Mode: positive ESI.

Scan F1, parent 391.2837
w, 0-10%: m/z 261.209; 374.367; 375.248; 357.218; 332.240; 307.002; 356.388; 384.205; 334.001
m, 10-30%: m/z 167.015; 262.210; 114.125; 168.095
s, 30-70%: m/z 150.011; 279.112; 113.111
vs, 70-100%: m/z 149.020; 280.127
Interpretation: Best ion formula, uncertain: C24H39O4+. Much of the strong signal is not assigned to this ion. RT = 23.4 min

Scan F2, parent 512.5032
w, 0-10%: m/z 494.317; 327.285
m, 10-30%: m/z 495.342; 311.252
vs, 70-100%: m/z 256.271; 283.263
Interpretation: Composition C32H66NO3+; not identified further. This scan alone may not settle the call. RT = 22.2 min

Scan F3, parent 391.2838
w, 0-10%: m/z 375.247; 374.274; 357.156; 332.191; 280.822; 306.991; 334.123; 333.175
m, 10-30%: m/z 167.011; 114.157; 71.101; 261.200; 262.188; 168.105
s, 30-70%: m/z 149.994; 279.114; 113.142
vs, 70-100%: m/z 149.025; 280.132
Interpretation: Best ion formula, uncertain: C24H39O4+. Much of the strong signal is not assigned to this ion. RT = 21.3 min

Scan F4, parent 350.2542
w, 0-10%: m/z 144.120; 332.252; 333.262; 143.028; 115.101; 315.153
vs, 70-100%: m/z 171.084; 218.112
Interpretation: Tentative formulas, best first: C21H36NOS+ 0.20. RT = 11.5 min

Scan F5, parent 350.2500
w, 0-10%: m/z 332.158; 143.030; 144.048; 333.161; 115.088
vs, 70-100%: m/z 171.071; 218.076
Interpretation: Tentative formulas, best first: C21H36NOS+ 0.09. RT = 10.7 min

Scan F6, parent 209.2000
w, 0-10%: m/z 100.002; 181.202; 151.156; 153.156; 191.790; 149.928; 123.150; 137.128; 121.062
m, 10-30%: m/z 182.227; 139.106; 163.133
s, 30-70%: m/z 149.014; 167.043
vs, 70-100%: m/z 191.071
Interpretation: Unassigned. RT = 11.7 min

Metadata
Instrument: LTQ Velos ETD
Study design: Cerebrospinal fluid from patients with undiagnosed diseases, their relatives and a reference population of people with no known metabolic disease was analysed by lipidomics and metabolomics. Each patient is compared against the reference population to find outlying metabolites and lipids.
Method: LC-MS/MS lipidomics, positive mode
Run type: blank
Dataset: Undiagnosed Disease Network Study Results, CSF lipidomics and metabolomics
